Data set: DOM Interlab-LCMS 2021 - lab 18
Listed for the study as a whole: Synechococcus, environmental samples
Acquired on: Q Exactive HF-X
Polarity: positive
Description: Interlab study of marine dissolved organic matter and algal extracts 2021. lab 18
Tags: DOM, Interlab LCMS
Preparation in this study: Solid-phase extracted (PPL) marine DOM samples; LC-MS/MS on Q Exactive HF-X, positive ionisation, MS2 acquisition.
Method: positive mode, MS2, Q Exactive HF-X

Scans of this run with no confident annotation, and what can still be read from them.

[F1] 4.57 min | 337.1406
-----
- 203.107(8.3) [C13H15O2+]
- 206.118(8.2) [C12H16NO2+]
- 231.102(10.4) [C14H15O3+]
- 273.111(7.6)
- 277.121(13.5)
- 304.117(8.1)
- 305.116(8.7)
- 318.133(8.8)
- 319.130(8.1) [C16H19N2O5+]
- 320.113(10.6) [C16H18NO6+]
- 320.149(8.6)
- 335.164(17.3)
- 335.198(9.9)
- 337.142(100.0) [C16H21N2O6+ (precursor)]
-----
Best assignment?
Ion formula probably C16H21N2O6+. This scan alone may not settle the call.

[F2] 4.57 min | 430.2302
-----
- 59.050(11.7) [C3H7O+]
- 87.045(4.5) [C4H7O2+]
- 103.039(40.2) [C4H7O3+]
- 103.076(7.8) [C5H11O2+]
- 117.055(100.0) [C5H9O3+]
- 147.065(5.8) [C6H11O4+]
- 161.081(11.0) [C7H13O4+]
- 317.102(4.5)
- 335.112(5.2)
- 349.126(5.4)
- 377.123(7.0)
- 395.134(10.6)
- 413.203(7.1) [C17H33O11+]
- 430.226(14.1) [C17H36NO11+ (precursor)]
-----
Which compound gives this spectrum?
Tentatively COC(=O)COCCOCCOCCOCCOCCOCCOCC(=O)O (C17H32O11, [M+NH4]+). Likely class: Carboxylic acids and derivatives.
Possible structures for C17H32O11 [M+NH4]+ (probability): 52% COC(=O)COCCOCCOCCOCCOCCOCCOCC(=O)O | 48% something else

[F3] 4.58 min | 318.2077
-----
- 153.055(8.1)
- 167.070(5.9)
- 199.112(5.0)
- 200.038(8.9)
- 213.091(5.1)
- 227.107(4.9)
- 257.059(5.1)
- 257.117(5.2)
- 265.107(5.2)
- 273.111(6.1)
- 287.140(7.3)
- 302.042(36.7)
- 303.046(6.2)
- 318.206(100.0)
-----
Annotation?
C19H28NO3+; most likely C19H24O3 as [M+NH4]+. No structure assigned.

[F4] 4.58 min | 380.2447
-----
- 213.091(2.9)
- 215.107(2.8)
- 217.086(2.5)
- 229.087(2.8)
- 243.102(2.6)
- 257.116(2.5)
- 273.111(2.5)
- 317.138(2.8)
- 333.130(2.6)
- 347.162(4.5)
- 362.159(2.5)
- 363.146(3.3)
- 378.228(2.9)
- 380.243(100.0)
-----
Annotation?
Ion formula probably C21H34NO5+.

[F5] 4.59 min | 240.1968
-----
- 60.048(1.0)
- 60.050(0.7)
- 84.081(12.4) [C5H10N+]
- 85.085(0.5)
- 111.044(0.9) [C6H7O2+]
- 179.071(0.9)
- 181.086(0.9)
- 193.086(0.9)
- 197.081(1.1)
- 210.076(0.7)
- 213.091(0.6)
- 240.196(100.0) [C14H26NO2+ (precursor)]
-----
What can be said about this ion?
Ion formula probably C14H26NO2+.

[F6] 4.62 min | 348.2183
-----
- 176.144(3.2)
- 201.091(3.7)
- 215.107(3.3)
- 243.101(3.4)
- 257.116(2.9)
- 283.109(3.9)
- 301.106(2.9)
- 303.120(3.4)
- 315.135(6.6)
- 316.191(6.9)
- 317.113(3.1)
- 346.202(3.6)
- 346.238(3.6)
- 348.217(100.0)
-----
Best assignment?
Composition C20H30NO4+; not identified further.

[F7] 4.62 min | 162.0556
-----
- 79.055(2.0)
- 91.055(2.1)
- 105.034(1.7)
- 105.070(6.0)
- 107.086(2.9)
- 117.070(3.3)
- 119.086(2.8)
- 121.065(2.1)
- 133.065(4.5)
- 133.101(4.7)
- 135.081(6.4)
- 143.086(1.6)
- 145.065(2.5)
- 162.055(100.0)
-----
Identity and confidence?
Ion formula probably C9H8NO2+. The call may need more than this one scan.

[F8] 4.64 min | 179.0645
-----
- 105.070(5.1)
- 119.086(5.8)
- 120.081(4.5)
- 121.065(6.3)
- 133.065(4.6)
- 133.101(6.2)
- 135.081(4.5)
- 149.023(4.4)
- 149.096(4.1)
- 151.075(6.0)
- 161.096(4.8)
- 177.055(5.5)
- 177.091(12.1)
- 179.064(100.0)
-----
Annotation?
Small ions: 120.081 C8H10N+, 119.086 C9H11+, 105.070 C8H9+. Formula: undetermined. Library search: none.

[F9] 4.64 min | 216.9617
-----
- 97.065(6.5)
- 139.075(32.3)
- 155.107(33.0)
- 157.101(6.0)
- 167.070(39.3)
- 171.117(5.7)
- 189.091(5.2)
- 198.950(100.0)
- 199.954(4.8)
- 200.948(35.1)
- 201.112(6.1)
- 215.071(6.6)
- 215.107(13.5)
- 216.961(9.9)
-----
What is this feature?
Ion formula probably C6H6BrN2O2+. Much of the strong signal is not assigned to this ion.

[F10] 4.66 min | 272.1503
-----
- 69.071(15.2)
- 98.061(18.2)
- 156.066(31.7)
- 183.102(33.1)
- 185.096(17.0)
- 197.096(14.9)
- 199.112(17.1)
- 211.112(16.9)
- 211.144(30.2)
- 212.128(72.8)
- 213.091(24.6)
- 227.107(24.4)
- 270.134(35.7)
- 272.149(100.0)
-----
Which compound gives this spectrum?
Ion formula probably C13H22NO5+.

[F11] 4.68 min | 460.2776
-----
- 59.050(12.9) [C3H7O+]
- 89.060(34.3) [C4H9O2+]
- 117.055(100.0) [C5H9O3+]
- 133.086(29.6) [C6H13O3+]
- 161.081(11.7) [C7H13O4+]
- 177.112(9.9) [C8H17O4+]
- 425.144(5.3)
- 443.249(14.1) [C19H39O11+]
- 460.273(5.4) [C19H42NO11+ (precursor)]
-----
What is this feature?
Likely COC(=O)COCCOCCOCCOCCOCCOCCOCCOCCO (C19H38O11, [M+NH4]+). Likely class: Carboxylic acids and derivatives.
Possible structures for C19H38O11 [M+NH4]+ (probability): 71% COC(=O)COCCOCCOCCOCCOCCOCCOCCOCCO | 5% O=C(O)CCOCCOCCOCCOCCOCCOCCOCCOCCO | 24% something else

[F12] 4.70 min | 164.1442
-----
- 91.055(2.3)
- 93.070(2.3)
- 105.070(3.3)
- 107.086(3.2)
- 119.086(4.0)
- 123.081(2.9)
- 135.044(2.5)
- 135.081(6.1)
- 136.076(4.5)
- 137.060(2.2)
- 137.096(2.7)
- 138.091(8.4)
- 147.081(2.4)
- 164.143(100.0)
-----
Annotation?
C11H18N+; most likely C11H17N as [M+H]+. No structure assigned.

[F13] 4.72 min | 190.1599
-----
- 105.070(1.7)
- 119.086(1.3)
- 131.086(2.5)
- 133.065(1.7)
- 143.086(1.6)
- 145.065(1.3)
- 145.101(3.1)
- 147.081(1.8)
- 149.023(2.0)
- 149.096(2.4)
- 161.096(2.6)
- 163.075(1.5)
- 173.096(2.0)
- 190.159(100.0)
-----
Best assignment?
Ion formula probably C13H20N+.

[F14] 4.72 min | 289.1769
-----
- 84.045(37.1) [C4H6NO+]
- 86.097(90.8) [C5H12N+]
- 98.061(36.6) [C5H8NO+]
- 146.118(100.0) [C7H16NO2+]
- 185.096(22.6)
- 197.128(26.0) [C10H17N2O2+]
- 199.112(22.7)
- 201.091(29.2)
- 211.144(41.8) [C11H19N2O2+]
- 215.107(23.3)
- 229.086(30.9)
- 229.122(24.8)
- 245.117(24.3)
- 271.166(86.5) [C13H23N2O4+]
-----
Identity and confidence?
C13H25N2O5+; most likely C13H24N2O5 as [M+H]+. No structure assigned. Likely class: Carboxylic acids and derivatives.

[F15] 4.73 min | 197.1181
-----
- 93.070(7.1) [C7H9+]
- 107.086(22.4) [C8H11+]
- 122.024(8.9)
- 133.101(22.5) [C10H13+]
- 135.117(44.3) [C10H15+]
- 138.091(13.2)
- 140.034(24.4)
- 154.050(8.3)
- 161.096(23.1) [C11H13O+]
- 166.086(67.9)
- 179.107(92.2) [C11H15O2+]
- 180.110(9.9)
- 182.045(31.3)
- 197.117(100.0) [C11H17O3+ (precursor)]
-----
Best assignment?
Likely Loliolide, CC1(C)CC(O)CC2(C)OC(=O)C=C12 (C11H16O3, [M+H]+).
Possible structures for C11H16O3 [M+H]+ (probability): 79% Loliolide, CC1(C)CC(O)CC2(C)OC(=O)C=C12 | 21% something else

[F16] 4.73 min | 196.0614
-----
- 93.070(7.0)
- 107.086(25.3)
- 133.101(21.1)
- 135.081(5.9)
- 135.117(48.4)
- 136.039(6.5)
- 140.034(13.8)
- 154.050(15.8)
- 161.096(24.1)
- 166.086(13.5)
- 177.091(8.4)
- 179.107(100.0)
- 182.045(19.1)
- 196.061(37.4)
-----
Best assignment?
Composition C9H10NO4+; not identified further. Much of the strong signal is not assigned to this ion.

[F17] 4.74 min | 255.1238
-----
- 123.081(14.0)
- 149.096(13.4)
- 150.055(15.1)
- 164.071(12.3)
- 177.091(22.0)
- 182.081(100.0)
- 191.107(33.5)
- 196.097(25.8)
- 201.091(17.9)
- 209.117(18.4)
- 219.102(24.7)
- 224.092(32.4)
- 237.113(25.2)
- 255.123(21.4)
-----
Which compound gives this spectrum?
C13H19O5+; most likely C13H18O5 as [M+H]+. No structure assigned.

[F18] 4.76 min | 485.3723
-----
- 114.092(20.1) [C6H12NO+]
- 146.118(5.1) [C7H16NO2+]
- 209.165(6.5) [C12H21N2O+]
- 227.176(7.7) [C12H23N2O2+]
- 229.086(5.2) [C14H13O3+]
- 242.175(14.3) [C13H24NO3+]
- 259.202(11.5) [C13H27N2O3+]
- 322.249(6.1) [C18H32N3O2+]
- 355.259(8.0) [C19H35N2O4+]
- 372.286(19.5) [C19H38N3O4+]
- 405.154(5.5)
- 449.145(5.3)
- 451.161(6.7)
- 485.370(100.0) [C25H49N4O5+ (precursor)]
-----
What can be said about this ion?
C25H49N4O5+; most likely C25H48N4O5 as [M+H]+. No structure assigned. This scan alone may not settle the call.
Possible structures for C25H48N4O5 [M+H]+ (probability): 15% COC(=O)CCCCCNC(=O)CCCCCNC(=O)CCCCCNC(=O)CCCCCN (in silico) | 85% something else

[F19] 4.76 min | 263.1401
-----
- 152.071(9.7) [C8H10NO2+]
- 159.081(4.3) [C11H11O+]
- 161.096(3.5) [C11H13O+]
- 173.096(3.4) [C12H13O+]
- 189.091(4.3) [C12H13O2+]
- 201.091(4.0) [C13H13O2+]
- 203.070(5.4) [C12H11O3+]
- 203.107(5.5) [C13H15O2+]
- 205.087(3.4) [C12H13O3+]
- 217.086(4.1) [C13H13O3+]
- 217.123(4.6)
- 219.102(3.6) [C13H15O3+]
- 261.112(5.1)
- 263.139(100.0) [C14H19N2O3+ (precursor)]
-----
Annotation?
Ion formula probably C14H19N2O3+. The call may need more than this one scan.

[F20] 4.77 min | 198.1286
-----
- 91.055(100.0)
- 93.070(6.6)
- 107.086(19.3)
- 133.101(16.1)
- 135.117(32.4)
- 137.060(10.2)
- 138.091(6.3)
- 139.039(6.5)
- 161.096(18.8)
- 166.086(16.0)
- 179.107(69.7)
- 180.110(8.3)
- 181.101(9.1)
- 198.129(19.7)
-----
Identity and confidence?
Composition C14H16N+; not identified further.

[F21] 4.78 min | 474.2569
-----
- 59.050(15.8) [C3H7O+]
- 86.097(4.6)
- 87.045(6.0) [C4H7O2+]
- 89.060(6.3) [C4H9O2+]
- 103.039(54.9) [C4H7O3+]
- 103.076(8.4) [C5H11O2+]
- 117.055(100.0) [C5H9O3+]
- 118.058(5.5)
- 133.086(4.6) [C6H13O3+]
- 147.065(6.9) [C6H11O4+]
- 161.081(12.9) [C7H13O4+]
- 235.118(4.3) [C10H19O6+]
- 439.159(4.9)
- 474.254(8.5) [C19H40NO12+ (precursor)]
-----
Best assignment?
Tentatively COC(=O)COCCOCCOCCOCCOCCOCCOCCOCC(=O)O (C19H36O12, [M+NH4]+). Likely class: Carboxylic acids and derivatives.
Possible structures for C19H36O12 [M+NH4]+ (probability): 69% COC(=O)COCCOCCOCCOCCOCCOCCOCCOCC(=O)O | 31% something else

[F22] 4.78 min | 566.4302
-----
- 96.081(8.0) [C6H10N+]
- 114.092(33.3) [C6H12NO+]
- 209.165(31.0) [C12H21N2O+]
- 226.192(10.9) [C12H24N3O+]
- 228.160(15.9) [C12H22NO3+]
- 322.249(26.9) [C18H32N3O2+]
- 339.275(8.2) [C18H35N4O2+]
- 341.244(6.3) [C18H33N2O4+]
- 435.333(21.8) [C24H43N4O3+]
- 436.337(6.3)
- 453.342(7.0) [C24H45N4O4+]
- 548.417(34.4) [C30H54N5O4+]
- 549.421(12.1)
- 566.428(100.0) [C30H56N5O5+ (precursor)]
-----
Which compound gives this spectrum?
Tentatively O=C1CCCCCNC(=O)CCCCCNC(=O)CCCCCNC(=O)CCCCCNC(=O)CCCCCN1 (C30H55N5O5, [M+H]+).
Possible structures for C30H55N5O5 [M+H]+ (probability): 57% O=C1CCCCCNC(=O)CCCCCNC(=O)CCCCCNC(=O)CCCCCNC(=O)CCCCCN1 | 43% something else

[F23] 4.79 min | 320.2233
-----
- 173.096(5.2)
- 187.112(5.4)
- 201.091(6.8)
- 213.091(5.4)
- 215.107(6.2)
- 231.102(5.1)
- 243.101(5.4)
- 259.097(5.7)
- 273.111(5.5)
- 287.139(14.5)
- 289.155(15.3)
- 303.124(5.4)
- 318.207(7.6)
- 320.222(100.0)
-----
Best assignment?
Ion formula probably C19H30NO3+.

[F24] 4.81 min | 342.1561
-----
- 88.040(44.5) [C3H6NO2+]
- 95.086(17.6) [C7H11+]
- 120.081(10.3) [C8H10N+]
- 152.070(9.4) [C8H10NO2+]
- 157.101(9.5) [C12H13+]
- 161.096(12.5) [C11H13O+]
- 175.112(11.2) [C12H15O+]
- 196.097(10.0) [C10H14NO3+]
- 202.123(12.0) [C13H16NO+]
- 203.107(13.1) [C13H15O2+]
- 248.129(9.5) [C14H18NO3+]
- 280.154(43.7) [C15H22NO4+]
- 281.158(21.2)
- 340.175(100.0)
-----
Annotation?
Ion formula probably C16H24NO7+.

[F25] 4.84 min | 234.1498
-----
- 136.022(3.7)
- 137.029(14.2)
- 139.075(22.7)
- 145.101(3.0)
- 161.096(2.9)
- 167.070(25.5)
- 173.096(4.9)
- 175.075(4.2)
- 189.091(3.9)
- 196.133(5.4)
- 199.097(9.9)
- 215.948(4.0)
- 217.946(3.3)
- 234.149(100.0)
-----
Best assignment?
Ion formula probably C14H20NO2+.

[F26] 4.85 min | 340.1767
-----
- 88.040(25.2) [C3H6NO2+]
- 95.086(17.4) [C7H11+]
- 173.096(16.6) [C12H13O+]
- 189.091(17.2) [C12H13O2+]
- 191.107(18.7) [C12H15O2+]
- 203.107(18.7) [C13H15O2+]
- 261.112(16.0) [C15H17O4+]
- 262.107(16.2) [C14H16NO4+]
- 280.154(34.6) [C15H22NO4+]
- 290.102(32.1)
- 308.113(24.5)
- 322.128(46.3)
- 338.233(18.2)
- 340.175(100.0) [C17H26NO6+ (precursor)]
-----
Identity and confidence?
Ion formula probably C17H26NO6+.

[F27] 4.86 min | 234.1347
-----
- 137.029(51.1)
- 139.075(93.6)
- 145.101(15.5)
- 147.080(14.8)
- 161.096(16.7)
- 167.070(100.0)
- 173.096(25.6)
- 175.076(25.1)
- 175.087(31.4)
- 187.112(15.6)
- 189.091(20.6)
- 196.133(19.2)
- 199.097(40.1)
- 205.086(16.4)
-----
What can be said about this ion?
C10H20NO5+; most likely C10H16O5 as [M+NH4]+. No structure assigned.

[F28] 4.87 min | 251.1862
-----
- 57.034(7.2) [C3H5O+]
- 59.050(100.0) [C3H7O+]
- 117.091(22.5) [C6H13O2+]
- 251.187(5.8) [C12H27O5+ (precursor)]
-----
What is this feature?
Tentatively Tetrapropylene glycol, CC(O)COC(C)COC(C)COC(C)CO (C12H26O5, [M+H]+). Likely class: Organooxygen compounds.
Possible structures for C12H26O5 [M+H]+ (probability): 51% Tetrapropylene glycol, CC(O)COC(C)COC(C)COC(C)CO | 7% CC(O)COCC(C)OC(C)COCC(C)O | 6% 1-[2-[2-(2-hydroxypropoxy)propoxy]propoxy]propan-2-ol, CC(O)COCC(C)OCC(C)OCC(C)O | 4% 3-[3-[3-(3-hydroxypropoxy)propoxy]propoxy]propan-1-ol, OCCCOCCCOCCCOCCCO | 32% something else

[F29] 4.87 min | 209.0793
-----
- 59.050(26.9) [C3H7O+]
- 73.065(66.8) [C4H9O+]
- 121.101(10.9)
- 135.081(14.1) [C9H11O+]
- 137.060(8.9) [C8H9O2+]
- 147.080(10.6)
- 149.060(17.4) [C9H9O2+]
- 149.096(20.6)
- 151.075(15.3) [C9H11O2+]
- 163.075(11.8)
- 169.086(9.8) [C9H13O3+]
- 181.101(9.8)
- 207.101(16.4)
- 209.079(100.0) [C9H14NaO4+ (precursor)]
-----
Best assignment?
Ion formula probably C9H14NaO4+.
